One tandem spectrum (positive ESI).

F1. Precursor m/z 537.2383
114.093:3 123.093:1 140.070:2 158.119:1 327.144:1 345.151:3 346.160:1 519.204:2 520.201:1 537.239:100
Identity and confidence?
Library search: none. Candidate ion formulas, none certain: C28H34ClN6O3+ (100% of fragment height). Low-mass fragments fit 123.093 C7H11N2+. Eluted at 3.1 min.

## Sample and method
Sample origin: Homo sapiens
Acquired on: Q Exactive
Study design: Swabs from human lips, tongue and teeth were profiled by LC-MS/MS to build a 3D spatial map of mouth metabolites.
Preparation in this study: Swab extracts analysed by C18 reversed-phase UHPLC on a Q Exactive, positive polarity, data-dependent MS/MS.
Method: C18 RP-UHPLC, Q Exactive, positive mode
Material: mouth swab
Title: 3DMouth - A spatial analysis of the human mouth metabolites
